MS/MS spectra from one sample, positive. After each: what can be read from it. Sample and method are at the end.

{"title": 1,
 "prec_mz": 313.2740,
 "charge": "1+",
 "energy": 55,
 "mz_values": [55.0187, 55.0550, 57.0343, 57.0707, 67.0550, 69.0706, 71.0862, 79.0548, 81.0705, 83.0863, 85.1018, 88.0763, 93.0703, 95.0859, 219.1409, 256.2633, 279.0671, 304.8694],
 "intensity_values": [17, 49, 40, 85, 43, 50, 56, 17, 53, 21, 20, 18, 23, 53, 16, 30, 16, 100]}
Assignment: Low-mass fragments fit 95.0859 C7H11+, 93.0703 C7H9+, 88.0763 C4H10NO+, 85.1018 C6H13+, 83.0863 C6H11+, 81.0705 C6H9+, 79.0548 C6H7+, 71.0862 C5H11+, 69.0706 C5H9+, 67.0550 C5H7+, 57.0707 C4H9+, 57.0343 C3H5O+, 55.0550 C4H7+, 55.0187 C3H3O+. No formula scored well. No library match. Observed at 16.2 min.

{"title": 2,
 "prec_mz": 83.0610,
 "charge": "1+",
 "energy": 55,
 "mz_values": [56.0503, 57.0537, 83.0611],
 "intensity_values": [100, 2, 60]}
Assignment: Ion C4H7N2+, likely [M+H]+ of C4H6N2; structure open. Observed at 16.2 min.
Ranked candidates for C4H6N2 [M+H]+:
- Fomepizole, Cc1cn[nH]c1, p=29%
- 4-methylimidazole, Cc1cnc[nH]1, p=8%
- 1-Methylimidazole, Cn1ccnc1, p=8%
- 2-Methylimidazole, Cc1ncc[nH]1, p=4%
- none of these, p=51%
Peak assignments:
- 56.0503 = C3H6N+ (HCN lost)
- 83.0611 = C4H7N2+ (precursor)

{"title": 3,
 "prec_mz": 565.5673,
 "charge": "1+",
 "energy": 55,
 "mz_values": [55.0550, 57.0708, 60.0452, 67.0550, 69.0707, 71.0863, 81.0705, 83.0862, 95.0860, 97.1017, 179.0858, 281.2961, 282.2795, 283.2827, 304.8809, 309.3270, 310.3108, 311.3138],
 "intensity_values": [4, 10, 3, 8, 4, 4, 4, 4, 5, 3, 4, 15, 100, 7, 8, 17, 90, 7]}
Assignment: [M+H]+ of C36H72N2O2; a weak lead is N-[2-(hexadecanoylamino)ethyl]octadecanamide, CCCCCCCCCCCCCCCCCC(=O)NCCNC(=O)CCCCCCCCCCCCCCC or something close to it. Observed at 16.2 min.
Ranked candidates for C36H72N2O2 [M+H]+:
- N-[2-(hexadecanoylamino)ethyl]octadecanamide, CCCCCCCCCCCCCCCCCC(=O)NCCNC(=O)CCCCCCCCCCCCCCC, p=61%
- none of these, p=39%
Peak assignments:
- 57.0708 = C4H9+
- 67.0550 = C5H7+
- 71.0863 = C5H11+
- 81.0705 = C6H9+
- 83.0862 = C6H11+
- 95.0860 = C7H11+
- 281.2961 = C18H37N2+
- 282.2795 = C18H36NO+
- 309.3270 = C20H41N2+

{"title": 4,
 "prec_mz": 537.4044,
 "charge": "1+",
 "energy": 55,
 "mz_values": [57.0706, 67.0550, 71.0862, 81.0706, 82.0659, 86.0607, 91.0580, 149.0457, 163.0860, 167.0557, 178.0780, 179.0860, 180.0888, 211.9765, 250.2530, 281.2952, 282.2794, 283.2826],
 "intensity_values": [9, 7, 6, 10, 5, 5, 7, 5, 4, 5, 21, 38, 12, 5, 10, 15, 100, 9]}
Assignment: Low-mass fragments fit 149.0457 C5H9O5+, 81.0706 C6H9+, 71.0862 C5H11+, 67.0550 C5H7+, 57.0706 C4H9+. No formula scored well. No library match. Observed at 16.2 min.

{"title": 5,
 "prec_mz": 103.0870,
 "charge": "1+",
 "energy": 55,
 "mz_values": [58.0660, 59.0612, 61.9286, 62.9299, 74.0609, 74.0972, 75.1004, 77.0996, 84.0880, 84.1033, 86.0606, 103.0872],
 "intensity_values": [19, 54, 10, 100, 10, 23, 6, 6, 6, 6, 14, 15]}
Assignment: Ion formula probably C4H11N2O+. Observed at 16.2 min.

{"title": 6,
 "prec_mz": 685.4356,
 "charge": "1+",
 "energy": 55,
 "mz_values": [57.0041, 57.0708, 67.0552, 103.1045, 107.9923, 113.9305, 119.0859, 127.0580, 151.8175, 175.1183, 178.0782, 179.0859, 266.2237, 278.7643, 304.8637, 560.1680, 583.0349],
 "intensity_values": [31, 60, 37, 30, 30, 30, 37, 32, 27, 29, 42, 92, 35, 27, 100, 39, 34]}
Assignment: Ion formula probably C42H63NaO4P+. This ion alone may not settle the call. Much of the strong signal is not assigned to this ion. Observed at 16.2 min.

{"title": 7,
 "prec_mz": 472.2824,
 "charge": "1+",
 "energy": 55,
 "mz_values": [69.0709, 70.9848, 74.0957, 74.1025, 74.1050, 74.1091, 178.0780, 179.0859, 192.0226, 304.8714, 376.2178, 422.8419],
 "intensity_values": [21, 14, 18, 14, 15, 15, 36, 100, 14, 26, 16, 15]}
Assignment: Ion C29H39NNaO3+, likely [M+Na]+ of C29H39NO3; structure open. Class: Fluorenes. This ion alone may not settle the call. Observed at 16.2 min.
Peak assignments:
- 69.0709 = C5H9+
- 178.0780 = C14H10+•
- 179.0859 = C14H11+

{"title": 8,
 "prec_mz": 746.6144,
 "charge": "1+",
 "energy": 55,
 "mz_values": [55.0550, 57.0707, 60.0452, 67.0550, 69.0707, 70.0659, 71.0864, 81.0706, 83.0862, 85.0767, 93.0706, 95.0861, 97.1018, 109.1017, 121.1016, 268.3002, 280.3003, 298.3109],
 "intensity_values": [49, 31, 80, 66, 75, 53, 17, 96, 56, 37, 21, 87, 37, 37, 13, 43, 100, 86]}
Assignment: Probably HexCer 36:0;O3, C42H83NO9, as [M+H]+. Observed at 16.3 min.
Peak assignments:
- 55.0550 = C4H7+
- 57.0707 = C4H9+
- 60.0452 = C2H6NO+
- 67.0550 = C5H7+
- 69.0707 = C5H9+
- 70.0659 = C4H8N+
- 71.0864 = C5H11+
- 81.0706 = C6H9+
- 83.0862 = C6H11+
- 93.0706 = C7H9+
- 95.0861 = C7H11+
- 97.1018 = C7H13+
- 109.1017 = C8H13+
- 121.1016 = C9H13+
- 268.3002 = C18H38N+
- 280.3003 = C19H38N+
- 298.3109 = C19H40NO+

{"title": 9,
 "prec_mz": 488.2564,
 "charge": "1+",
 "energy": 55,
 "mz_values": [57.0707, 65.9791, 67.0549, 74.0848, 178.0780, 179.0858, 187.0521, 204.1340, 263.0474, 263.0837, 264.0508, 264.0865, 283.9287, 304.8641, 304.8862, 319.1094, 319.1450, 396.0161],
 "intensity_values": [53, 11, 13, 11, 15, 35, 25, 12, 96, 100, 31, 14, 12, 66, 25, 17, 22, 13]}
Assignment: Ion C29H39KNO3+, likely [M+K]+ of C29H39NO3; structure open. Class: Fluorenes. This ion alone may not settle the call. Observed at 16.3 min.
Peak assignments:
- 57.0707 = C4H9+
- 67.0549 = C5H7+
- 178.0780 = C14H10+•
- 179.0858 = C14H11+
- 187.0521 = C10H12KO+
- 263.0474 = C15H12KO2+
- 263.0837 = C16H16KO+

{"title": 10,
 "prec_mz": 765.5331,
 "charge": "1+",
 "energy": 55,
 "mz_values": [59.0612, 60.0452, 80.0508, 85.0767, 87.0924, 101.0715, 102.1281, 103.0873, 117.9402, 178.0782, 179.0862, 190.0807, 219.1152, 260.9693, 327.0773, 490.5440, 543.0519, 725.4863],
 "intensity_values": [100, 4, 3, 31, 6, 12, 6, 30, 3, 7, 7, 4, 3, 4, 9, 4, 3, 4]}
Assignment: Low-mass fragments fit 103.0873 C4H11N2O+, 102.1281 C6H16N+, 101.0715 C4H9N2O+, 87.0924 C4H11N2+, 85.0767 C4H9N2+. No formula scored well. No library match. Observed at 16.3 min.

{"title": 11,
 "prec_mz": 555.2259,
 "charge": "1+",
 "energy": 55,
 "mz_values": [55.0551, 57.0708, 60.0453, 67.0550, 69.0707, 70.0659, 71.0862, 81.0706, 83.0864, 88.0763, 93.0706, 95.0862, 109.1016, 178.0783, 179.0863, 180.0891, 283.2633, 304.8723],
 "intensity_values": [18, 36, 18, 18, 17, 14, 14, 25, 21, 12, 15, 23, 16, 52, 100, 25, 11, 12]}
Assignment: Ion C34H32N2NaO4+, likely [M+Na]+ of C34H32N2O4; structure open. This ion alone may not settle the call. Observed at 16.3 min.
Peak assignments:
- 55.0551 = C4H7+
- 57.0708 = C4H9+
- 60.0453 = C2H6NO+
- 67.0550 = C5H7+
- 69.0707 = C5H9+
- 70.0659 = C4H8N+
- 71.0862 = C5H11+
- 81.0706 = C6H9+
- 83.0864 = C6H11+
- 88.0763 = C4H10NO+
- 93.0706 = C7H9+
- 95.0862 = C7H11+
- 109.1016 = C8H13+
- 178.0783 = C14H10+•
- 179.0863 = C14H11+

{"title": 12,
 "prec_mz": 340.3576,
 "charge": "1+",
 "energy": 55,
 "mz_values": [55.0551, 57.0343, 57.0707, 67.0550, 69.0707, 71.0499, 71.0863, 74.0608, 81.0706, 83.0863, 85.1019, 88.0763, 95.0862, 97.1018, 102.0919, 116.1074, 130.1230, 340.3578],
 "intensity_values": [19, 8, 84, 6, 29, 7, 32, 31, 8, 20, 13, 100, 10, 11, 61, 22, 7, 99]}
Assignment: [M+H]+ of C22H45NO; a weak lead is Docosanamide, CCCCCCCCCCCCCCCCCCCCCC(N)=O or something close to it. Class: Fatty Acyls. Observed at 16.3 min.
Ranked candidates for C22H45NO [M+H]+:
- Docosanamide, CCCCCCCCCCCCCCCCCCCCCC(N)=O, p=63%
- none of these, p=37%
Peak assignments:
- 55.0551 = C4H7+
- 57.0343 = C3H5O+
- 57.0707 = C4H9+
- 67.0550 = C5H7+
- 69.0707 = C5H9+
- 71.0499 = C4H7O+
- 71.0863 = C5H11+
- 74.0608 = C3H8NO+
- 81.0706 = C6H9+
- 83.0863 = C6H11+
- 85.1019 = C6H13+
- 88.0763 = C4H10NO+
- 95.0862 = C7H11+
- 97.1018 = C7H13+
- 102.0919 = C5H12NO+
- 116.1074 = C6H14NO+
- 130.1230 = C7H16NO+
- 340.3578 = C22H46NO+ (precursor)

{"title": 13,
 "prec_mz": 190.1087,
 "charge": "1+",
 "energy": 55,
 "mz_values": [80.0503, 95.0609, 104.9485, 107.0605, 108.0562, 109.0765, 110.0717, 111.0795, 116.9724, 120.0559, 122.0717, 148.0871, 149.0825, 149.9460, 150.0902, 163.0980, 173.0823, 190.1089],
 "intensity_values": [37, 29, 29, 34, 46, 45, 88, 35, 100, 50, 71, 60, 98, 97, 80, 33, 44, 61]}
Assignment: Composition C9H12N5+; not identified further. A better scan would help confirm this. Observed at 16.3 min.
Peak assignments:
- 80.0503 = C5H6N+ (C4H6N4 lost)
- 95.0609 = C5H7N2+ (C4H5N3 lost)
- 107.0605 = C6H7N2+ (C3H5N3 lost)
- 108.0562 = C5H6N3+ (C4H6N2 lost)
- 109.0765 = C6H9N2+ (C3H3N3 lost)
- 110.0717 = C5H8N3+ (C4H4N2 lost)
- 120.0559 = C6H6N3+ (C3H6N2 lost)
- 122.0717 = C6H8N3+ (C3H4N2 lost)
- 148.0871 = C8H10N3+ (CH2N2 lost)
- 149.0825 = C7H9N4+ (C2H3N lost)
- 150.0902 = C7H10N4+•
- 163.0980 = C8H11N4+ (HCN lost)
- 173.0823 = C9H9N4+ (NH3 lost)
- 190.1089 = C9H12N5+ (precursor)

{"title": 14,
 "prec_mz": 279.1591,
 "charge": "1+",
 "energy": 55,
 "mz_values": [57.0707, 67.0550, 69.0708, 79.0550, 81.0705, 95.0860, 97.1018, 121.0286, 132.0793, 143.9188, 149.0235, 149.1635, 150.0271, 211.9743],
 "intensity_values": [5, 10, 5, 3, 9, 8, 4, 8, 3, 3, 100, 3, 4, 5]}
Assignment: Ion C16H23O4+, likely [M+H]+ of C16H22O4; structure open. Observed at 16.3 min.
Ranked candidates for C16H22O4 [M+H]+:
- Dibutyl phthalate, CCCCOC(=O)c1ccccc1C(=O)OCCCC, p=30%
- Diisobutyl phthalate, CC(C)COC(=O)c1ccccc1C(=O)OCC(C)C, p=8%
- none of these, p=62%
Peak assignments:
- 57.0707 = C4H9+
- 67.0550 = C5H7+
- 69.0708 = C5H9+
- 81.0705 = C6H9+ (C10H14O4 lost)
- 95.0860 = C7H11+ (C9H12O4 lost)
- 97.1018 = C7H13+ (C9H10O4 lost)
- 121.0286 = C7H5O2+ (C9H18O2 lost)
- 149.0235 = C8H5O3+ (C8H18O lost)

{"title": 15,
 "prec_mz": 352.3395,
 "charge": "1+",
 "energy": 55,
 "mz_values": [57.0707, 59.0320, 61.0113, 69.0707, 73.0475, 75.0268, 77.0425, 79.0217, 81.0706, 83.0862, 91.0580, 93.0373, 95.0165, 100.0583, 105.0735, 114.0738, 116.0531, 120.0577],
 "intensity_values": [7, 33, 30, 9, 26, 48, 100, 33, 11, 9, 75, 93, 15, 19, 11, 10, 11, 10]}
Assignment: Low-mass fragments fit 83.0862 C6H11+, 81.0706 C6H9+, 69.0707 C5H9+, 57.0707 C4H9+. No formula scored well. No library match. Observed at 16.3 min.

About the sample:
Sample origin: Bacteroides fragilis
Instrument: Thermo Q-Exactive HF
Study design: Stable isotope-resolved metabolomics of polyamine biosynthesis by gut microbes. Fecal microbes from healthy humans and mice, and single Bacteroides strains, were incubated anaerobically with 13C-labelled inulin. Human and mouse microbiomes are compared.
Time: 24 h
Treatment: 13C-labelled inulin tracer
Material: microbial cells
Strain: ATCC 25285
Method: Fmoc-derivatization-LC-HRMS
Data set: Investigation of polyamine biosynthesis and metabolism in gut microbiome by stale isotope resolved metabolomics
